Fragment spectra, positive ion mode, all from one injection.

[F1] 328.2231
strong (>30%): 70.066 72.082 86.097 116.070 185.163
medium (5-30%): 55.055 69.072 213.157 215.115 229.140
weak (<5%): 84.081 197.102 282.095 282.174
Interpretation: Composition C16H30N3O4+; not identified further. Likely class: Carboxylic acids and derivatives. Confidence 1.00. Retention time: 5.0 min.
Peak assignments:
- 55.055: C4H7+
- 70.066: C4H8N+
- 72.082: C4H10N+
- 86.097: C5H12N+
- 116.070: C5H10NO2+

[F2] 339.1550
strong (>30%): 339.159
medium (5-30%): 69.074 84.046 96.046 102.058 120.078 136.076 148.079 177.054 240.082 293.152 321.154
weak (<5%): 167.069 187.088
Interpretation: Neutral losses: CH2O2 to 293.152, C8H13NO5 to 136.076. Fragments with one fitting formula: 96.046 C5H6NO+, 84.046 C4H6NO+. Retention time: 5.0 min.

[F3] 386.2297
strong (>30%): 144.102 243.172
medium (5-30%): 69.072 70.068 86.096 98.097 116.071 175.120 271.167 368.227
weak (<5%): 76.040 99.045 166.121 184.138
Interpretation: Fragments with one fitting formula: 116.071 C5H10NO2+, 98.097 C6H12N+, 86.096 C5H12N+. Retention time: 5.0 min.

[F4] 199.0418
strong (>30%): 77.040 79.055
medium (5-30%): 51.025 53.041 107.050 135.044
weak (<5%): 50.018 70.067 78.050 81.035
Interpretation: Best ion formula, uncertain: C9H11O3S+. The call may need more than this one scan. Confidence 0.52. Retention time: 5.0 min.
Peak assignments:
- 79.055: C6H7+ (loss of C3H4O3S)
- 107.050: C7H7O+ (loss of C2H4O2S)
- 135.044: C8H7O2+ (loss of CH4OS)

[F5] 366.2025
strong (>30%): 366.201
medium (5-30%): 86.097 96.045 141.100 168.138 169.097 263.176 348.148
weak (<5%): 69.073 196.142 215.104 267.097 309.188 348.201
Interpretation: Best ion formula, uncertain: C18H28N3O5+. The call may need more than this one scan. Confidence 0.69. Retention time: 5.0 min.
Peak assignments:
- 86.097: C5H12N+
- 96.045: C5H6NO+
- 168.138: C10H18NO+ (loss of C8H10N2O4)
- 169.097: C8H13N2O2+ (loss of C10H15NO3)
- 215.104: C9H15N2O4+ (loss of C9H13NO)
- 263.176: C15H23N2O2+ (loss of C3H5NO3)
- 267.097: C12H15N2O5+ (loss of C6H13N)
- 366.201: precursor

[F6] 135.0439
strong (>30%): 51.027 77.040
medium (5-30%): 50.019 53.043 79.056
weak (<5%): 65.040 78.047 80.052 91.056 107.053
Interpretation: Best ion formula, uncertain: C8H7O2+. Possibly formed in the source. Retention time: 5.1 min.

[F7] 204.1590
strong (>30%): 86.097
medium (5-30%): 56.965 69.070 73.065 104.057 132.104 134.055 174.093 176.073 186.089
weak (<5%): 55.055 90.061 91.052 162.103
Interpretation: Likely formula C10H21NO3 ([M+H]+, ion C10H22NO3+). Likely class: Carboxylic acids and derivatives. Confidence 0.84. Retention time: 5.1 min.
Peak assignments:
- 55.055: C4H7+ (loss of C6H15NO3)
- 69.070: C5H9+ (loss of C5H13NO3)
- 73.065: C4H9O+ (loss of C6H13NO2)
- 86.097: C5H12N+ (loss of C5H10O3)

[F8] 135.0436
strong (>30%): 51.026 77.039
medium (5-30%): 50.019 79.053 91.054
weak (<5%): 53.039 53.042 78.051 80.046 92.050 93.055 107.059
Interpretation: Likely formula C8H6O2 ([M+H]+, ion C8H7O2+). Confidence 0.80. Retention time: 5.1 min.
Peak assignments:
- 77.039: C6H5+ (loss of C2H2O2)
- 91.054: C7H7+ (loss of CO2)

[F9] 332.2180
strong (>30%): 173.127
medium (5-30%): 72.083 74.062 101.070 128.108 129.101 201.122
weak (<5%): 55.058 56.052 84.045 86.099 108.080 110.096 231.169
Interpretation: Composition C15H30N3O5+; not identified further. A better scan would help confirm this. Much of the strong signal is not assigned to this ion. Retention time: 5.1 min.

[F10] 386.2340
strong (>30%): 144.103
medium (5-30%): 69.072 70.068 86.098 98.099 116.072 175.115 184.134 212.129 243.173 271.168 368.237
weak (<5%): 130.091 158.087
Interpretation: Candidate ion formulas, none certain: C20H36NO4S+ 0.35. Retention time: 5.1 min.

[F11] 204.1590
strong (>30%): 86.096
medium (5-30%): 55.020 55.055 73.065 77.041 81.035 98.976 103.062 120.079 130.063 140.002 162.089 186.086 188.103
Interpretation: Likely formula C10H21NO3 ([M+H]+, ion C10H22NO3+). Likely class: Carboxylic acids and derivatives. Confidence 0.80. Retention time: 5.1 min.
Peak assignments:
- 55.055: C4H7+ (loss of C6H15NO3)
- 73.065: C4H9O+ (loss of C6H13NO2)
- 86.096: C5H12N+ (loss of C5H10O3)

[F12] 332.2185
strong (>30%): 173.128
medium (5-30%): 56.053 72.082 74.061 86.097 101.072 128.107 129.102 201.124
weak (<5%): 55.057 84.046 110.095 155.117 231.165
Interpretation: Likely formula C15H29N3O5 ([M+H]+, ion C15H30N3O5+). Confidence 0.98. Retention time: 5.1 min.
Structure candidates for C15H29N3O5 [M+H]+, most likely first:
- Thr-Val-Leu, CC(C)CC(NC(=O)C(NC(=O)C(N)C(C)O)C(C)C)C(=O)O (0.21)
- Thr-Val-Ile, CCC(C)C(NC(=O)C(NC(=O)C(N)C(C)O)C(C)C)C(=O)O (0.09)
- not listed (0.70)
Peak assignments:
- 72.082: C4H10N+
- 86.097: C5H12N+
- 101.072: C4H9N2O+
- 128.107: C7H14NO+
- 129.102: C6H13N2O+
- 173.128: C8H17N2O2+ (loss of C7H13NO3)
- 201.124: C9H17N2O3+ (loss of C6H13NO2)

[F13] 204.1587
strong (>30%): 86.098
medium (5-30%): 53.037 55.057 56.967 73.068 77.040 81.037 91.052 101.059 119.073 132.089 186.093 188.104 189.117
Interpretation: Best ion formula, uncertain: C10H22NO3+. Much of the strong signal is not assigned to this ion. Retention time: 5.1 min.

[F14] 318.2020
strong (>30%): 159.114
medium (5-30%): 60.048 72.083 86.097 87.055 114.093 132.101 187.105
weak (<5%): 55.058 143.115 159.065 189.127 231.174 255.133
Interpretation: Fragments with one fitting formula: 87.055 C3H7N2O+, 86.097 C5H12N+. Retention time: 5.1 min.

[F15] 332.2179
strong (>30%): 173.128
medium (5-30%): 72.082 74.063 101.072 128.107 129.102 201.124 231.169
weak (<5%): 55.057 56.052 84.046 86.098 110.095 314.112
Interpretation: Likely formula C15H29N3O5 ([M+H]+, ion C15H30N3O5+). Confidence 0.97. Retention time: 5.1 min.
Structure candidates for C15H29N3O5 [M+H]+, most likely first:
- Thr-Val-Leu, CC(C)CC(NC(=O)C(NC(=O)C(N)C(C)O)C(C)C)C(=O)O (0.21)
- Thr-Val-Ile, CCC(C)C(NC(=O)C(NC(=O)C(N)C(C)O)C(C)C)C(=O)O (0.09)
- not listed (0.70)
Peak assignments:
- 72.082: C4H10N+
- 86.098: C5H12N+
- 101.072: C4H9N2O+
- 128.107: C7H14NO+
- 129.102: C6H13N2O+
- 173.128: C8H17N2O2+ (loss of C7H13NO3)
- 201.124: C9H17N2O3+ (loss of C6H13NO2)
- 231.169: C11H23N2O3+ (loss of C4H7NO2)

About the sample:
Source given for the study: vinegar
Instrument: Agilent 5977B,  TripleTOF5600
Sample metadata: material: commercial vinegar
Title: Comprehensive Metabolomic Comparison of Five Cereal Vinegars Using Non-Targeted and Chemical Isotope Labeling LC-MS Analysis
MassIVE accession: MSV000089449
